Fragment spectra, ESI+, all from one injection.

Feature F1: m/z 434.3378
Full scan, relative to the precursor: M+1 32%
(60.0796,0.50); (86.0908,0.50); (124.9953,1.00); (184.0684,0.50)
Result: Ion C23H49NO4P+, likely [M+H]+ of C23H48NO4P; structure open. RT 2.7 min.

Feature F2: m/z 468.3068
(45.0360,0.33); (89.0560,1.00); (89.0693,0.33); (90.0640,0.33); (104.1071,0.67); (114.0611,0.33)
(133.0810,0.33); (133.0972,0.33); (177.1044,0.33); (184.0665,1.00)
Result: Ion formula probably C22H47NO7P+. This scan alone may not settle the call. RT 2.7 min.

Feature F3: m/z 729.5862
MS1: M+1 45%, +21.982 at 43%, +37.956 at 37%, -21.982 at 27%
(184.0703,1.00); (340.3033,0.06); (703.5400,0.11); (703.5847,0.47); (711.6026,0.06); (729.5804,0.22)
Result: Ion formula probably C41H82N2O6P+. RT 2.7 min.

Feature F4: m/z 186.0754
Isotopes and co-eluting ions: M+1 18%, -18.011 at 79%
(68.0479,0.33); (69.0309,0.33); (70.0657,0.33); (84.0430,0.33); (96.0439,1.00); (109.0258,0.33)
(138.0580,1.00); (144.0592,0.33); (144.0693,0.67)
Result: Ion formula C8H12NO4+; adduct and structure open. Possibly formed in the source. Much of the strong signal is not assigned to this ion. RT 2.7 min.

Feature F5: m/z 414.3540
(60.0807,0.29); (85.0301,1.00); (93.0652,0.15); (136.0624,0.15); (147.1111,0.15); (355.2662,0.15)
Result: Ion formula C24H48NO4+; adduct and structure open. This scan alone may not settle the call. RT 2.7 min.

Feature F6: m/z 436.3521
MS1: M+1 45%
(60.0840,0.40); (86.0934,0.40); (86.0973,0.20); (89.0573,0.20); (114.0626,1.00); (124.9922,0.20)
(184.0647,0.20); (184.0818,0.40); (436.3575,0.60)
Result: Ion formula probably C23H51NO4P+. This scan alone may not settle the call. Much of the strong signal is not assigned to this ion. RT 2.7 min.

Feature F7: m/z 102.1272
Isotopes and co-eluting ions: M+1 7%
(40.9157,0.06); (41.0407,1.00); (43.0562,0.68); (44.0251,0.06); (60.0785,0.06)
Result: Ion formula C6H16N+; adduct and structure open. This scan alone may not settle the call. Much of the strong signal is not assigned to this ion. RT 2.7 min.

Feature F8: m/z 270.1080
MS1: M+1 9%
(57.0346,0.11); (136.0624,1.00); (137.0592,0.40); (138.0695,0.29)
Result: Ion formula probably C10H14N5O4+. What was isolated is the M+2 isotope of that ion. RT 2.7 min.

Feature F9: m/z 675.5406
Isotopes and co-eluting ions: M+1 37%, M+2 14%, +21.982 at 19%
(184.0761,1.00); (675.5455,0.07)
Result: Ion formula C37H76N2O6P+; adduct and structure open. This scan alone may not settle the call. RT 2.7 min.
Annotated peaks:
  184.0761 = C12H10NO+
  675.5455 = C37H76N2O6P+ precursor

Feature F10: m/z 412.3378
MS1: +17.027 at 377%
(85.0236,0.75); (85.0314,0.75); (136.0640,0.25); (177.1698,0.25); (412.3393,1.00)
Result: Ion formula probably C24H46NO4+. This scan alone may not settle the call. Much of the strong signal is not assigned to this ion. RT 2.7 min.

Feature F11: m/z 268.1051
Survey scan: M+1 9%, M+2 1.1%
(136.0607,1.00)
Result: Tentatively Adenosine, Nc1ncnc2c1ncn2C1OC(CO)C(O)C1O or a related isomer (C10H13N5O4, [M+H]+). This scan alone may not settle the call. RT 2.8 min.
Structure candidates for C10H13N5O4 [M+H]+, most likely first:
  Adenosine, Nc1ncnc2c1ncn2C1OC(CO)C(O)C1O (30%)
  other (70%)

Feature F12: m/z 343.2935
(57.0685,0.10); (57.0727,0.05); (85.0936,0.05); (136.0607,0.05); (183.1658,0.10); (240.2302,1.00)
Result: Ion formula probably C19H39N2O3+. Class: Carboxylic acids and derivatives. RT 2.8 min.
Annotated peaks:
  57.0685 = C4H9+
  240.2302 = C15H30NO+

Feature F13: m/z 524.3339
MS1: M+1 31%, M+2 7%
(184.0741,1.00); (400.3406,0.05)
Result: Ion C25H51NO8P+, likely [M+H]+ of C25H50NO8P; structure open. Class: Glycerophospholipids. This scan alone may not settle the call. RT 2.8 min.
Annotated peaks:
  400.3406 = C23H46NO4+

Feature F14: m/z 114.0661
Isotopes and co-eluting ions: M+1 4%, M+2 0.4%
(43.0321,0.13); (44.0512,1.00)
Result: Ion formula C4H8N3O+; adduct and structure open. Possibly formed in the source. Much of the strong signal is not assigned to this ion. RT 2.8 min.

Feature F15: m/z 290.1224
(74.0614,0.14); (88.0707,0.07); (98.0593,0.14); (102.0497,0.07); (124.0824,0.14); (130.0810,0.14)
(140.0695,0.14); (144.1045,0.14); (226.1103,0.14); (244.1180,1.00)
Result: Precursor loses CH2O2 to 244.1180. Candidate ion formulas, none certain: C12H20NO7+ 0.64. Top candidate: [M+H]+ of C12H19NO7. Under C12H20NO7+: fragment formulas: 244.1180 C11H18NO5+, 140.0695 C7H10NO2+, 98.0593 C5H8NO+, 74.0614 C3H8NO+. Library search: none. RT 2.8 min.

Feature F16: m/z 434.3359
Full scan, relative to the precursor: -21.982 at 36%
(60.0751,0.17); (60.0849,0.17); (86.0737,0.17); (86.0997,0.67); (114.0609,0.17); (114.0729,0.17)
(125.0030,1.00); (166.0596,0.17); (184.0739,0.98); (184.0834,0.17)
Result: Ion formula C23H49NO4P+; adduct and structure open. This scan alone may not settle the call. RT 2.8 min.

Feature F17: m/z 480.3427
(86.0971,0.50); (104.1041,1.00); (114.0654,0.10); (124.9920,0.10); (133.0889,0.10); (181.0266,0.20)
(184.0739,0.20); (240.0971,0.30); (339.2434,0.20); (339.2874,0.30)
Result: Ion formula probably C24H51NO6P+. Class: Glycerophospholipids. This scan alone may not settle the call. RT 2.8 min.
Annotated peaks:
  86.0971 = C5H12N+
  240.0971 = C8H19NO5P+
  339.2874 = C21H39O3+

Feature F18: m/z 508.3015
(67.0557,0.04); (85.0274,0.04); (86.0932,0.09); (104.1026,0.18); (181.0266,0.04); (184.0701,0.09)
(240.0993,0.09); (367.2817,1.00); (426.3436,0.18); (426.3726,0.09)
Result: Ion formula probably C24H47NO8P+. This scan alone may not settle the call. The spectrum may be mixed. RT 2.8 min.
Annotated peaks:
  85.0274 = C4H5O2+
  240.0993 = C8H19NO5P+
  367.2817 = C22H39O4+

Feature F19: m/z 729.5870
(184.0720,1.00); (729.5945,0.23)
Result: Likely the lipid SM 36:2;O2 (C41H81N2O6P, [M+H]+). This scan alone may not settle the call. RT 2.8 min.
Annotated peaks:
  184.0720 = C5H15NO4P+
  729.5945 = C41H82N2O6P+ precursor

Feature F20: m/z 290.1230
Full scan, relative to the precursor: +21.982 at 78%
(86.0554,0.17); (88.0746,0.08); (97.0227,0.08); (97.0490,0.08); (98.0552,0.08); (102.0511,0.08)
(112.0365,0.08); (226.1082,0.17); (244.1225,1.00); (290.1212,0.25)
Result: Precursor loses CH2O2 + H2O to 226.1082. By mass alone: 88.0746 C4H10NO+. No confident formula. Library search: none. RT 2.8 min.

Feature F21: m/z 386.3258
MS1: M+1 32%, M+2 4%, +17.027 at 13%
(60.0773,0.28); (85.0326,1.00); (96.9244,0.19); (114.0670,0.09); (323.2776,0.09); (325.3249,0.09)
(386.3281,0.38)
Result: Ion formula probably C22H44NO4+. This scan alone may not settle the call. Much of the strong signal is not assigned to this ion. RT 2.8 min.

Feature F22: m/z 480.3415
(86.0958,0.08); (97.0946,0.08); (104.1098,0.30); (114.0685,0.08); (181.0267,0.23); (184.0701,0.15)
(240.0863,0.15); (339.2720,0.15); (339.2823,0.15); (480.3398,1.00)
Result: Ion formula probably C24H51NO6P+. RT 2.8 min.

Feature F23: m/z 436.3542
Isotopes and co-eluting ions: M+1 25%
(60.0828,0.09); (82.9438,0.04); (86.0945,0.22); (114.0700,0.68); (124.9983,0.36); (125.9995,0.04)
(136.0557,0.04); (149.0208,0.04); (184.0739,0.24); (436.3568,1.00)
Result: Ion formula probably C23H51NO4P+. This scan alone may not settle the call. RT 2.8 min.

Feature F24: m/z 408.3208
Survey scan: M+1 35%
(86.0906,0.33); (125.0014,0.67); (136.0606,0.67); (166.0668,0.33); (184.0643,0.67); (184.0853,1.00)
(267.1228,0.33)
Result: Ion formula C21H47NO4P+; adduct and structure open. This scan alone may not settle the call. RT 2.8 min.

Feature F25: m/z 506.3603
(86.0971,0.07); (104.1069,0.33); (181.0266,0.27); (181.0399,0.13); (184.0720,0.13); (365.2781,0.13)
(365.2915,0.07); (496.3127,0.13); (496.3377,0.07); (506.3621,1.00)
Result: Tentatively the lipid LPC O-18:2 (C26H52NO6P, [M+H]+). RT 2.8 min.
Annotated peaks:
  86.0971 = C5H12N+
  104.1069 = C5H14NO+
  184.0720 = C5H15NO4P+
  365.2781 = C19H42O4P+
  506.3621 = C26H53NO6P+ precursor

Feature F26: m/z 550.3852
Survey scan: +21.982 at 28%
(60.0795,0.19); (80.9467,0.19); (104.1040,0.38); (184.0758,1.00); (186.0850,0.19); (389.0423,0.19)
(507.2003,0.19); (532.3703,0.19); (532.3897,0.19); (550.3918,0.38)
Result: Ion formula C28H57NO7P+; adduct and structure open. This scan alone may not settle the call. RT 2.8 min.

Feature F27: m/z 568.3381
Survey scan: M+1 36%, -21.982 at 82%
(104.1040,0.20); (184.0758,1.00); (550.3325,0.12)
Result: Tentatively the lipid LPC 22:6 (C30H50NO7P, [M+H]+). RT 2.8 min.
Annotated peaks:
  184.0758 = C12H10NO+
  550.3325 = C30H49NO6P+

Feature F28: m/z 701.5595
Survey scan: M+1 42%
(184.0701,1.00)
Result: Ion formula probably C39H78N2O6P+. RT 2.8 min.

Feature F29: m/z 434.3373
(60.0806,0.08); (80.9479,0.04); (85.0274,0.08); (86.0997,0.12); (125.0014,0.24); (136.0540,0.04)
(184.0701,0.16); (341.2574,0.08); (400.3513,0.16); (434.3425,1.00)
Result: Ion formula C23H49NO4P+; adduct and structure open. This scan alone may not settle the call. RT 2.8 min.

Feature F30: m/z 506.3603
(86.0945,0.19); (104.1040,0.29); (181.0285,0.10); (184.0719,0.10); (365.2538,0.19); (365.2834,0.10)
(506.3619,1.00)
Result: Ion formula C26H53NO6P+; adduct and structure open. RT 2.8 min.

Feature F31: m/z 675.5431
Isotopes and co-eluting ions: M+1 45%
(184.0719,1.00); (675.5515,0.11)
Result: Ion formula C37H76N2O6P+; adduct and structure open. This scan alone may not settle the call. RT 2.8 min.
Annotated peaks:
  184.0719 = C5H15NO4P+

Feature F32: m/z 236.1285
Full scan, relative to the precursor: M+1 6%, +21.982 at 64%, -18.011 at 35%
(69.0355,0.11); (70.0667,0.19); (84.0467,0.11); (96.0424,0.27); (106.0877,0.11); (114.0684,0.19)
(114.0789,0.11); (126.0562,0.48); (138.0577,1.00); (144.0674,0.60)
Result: Ion formula probably C13H18NO3+. The call may need more than this one scan. Much of the strong signal is not assigned to this ion. RT 2.8 min.

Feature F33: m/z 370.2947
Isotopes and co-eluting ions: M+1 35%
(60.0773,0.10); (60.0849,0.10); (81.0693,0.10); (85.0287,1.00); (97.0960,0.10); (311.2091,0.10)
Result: Ion C21H40NO4+, likely [M]+ of C21H40NO4; structure open. Class: Fatty Acyls. RT 2.8 min.
Annotated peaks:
  81.0693 = C6H9+
  85.0287 = C4H5O2+

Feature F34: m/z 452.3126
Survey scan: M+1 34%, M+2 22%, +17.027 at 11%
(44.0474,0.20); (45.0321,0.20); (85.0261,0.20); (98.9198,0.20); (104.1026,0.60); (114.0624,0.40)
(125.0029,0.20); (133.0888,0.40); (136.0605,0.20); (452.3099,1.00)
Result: Ion formula probably C22H47NO6P+. This scan alone may not settle the call. RT 2.8 min.

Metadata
Species: Homo sapiens
Acquired on: ABI Sciex 6600 TripleTOF
This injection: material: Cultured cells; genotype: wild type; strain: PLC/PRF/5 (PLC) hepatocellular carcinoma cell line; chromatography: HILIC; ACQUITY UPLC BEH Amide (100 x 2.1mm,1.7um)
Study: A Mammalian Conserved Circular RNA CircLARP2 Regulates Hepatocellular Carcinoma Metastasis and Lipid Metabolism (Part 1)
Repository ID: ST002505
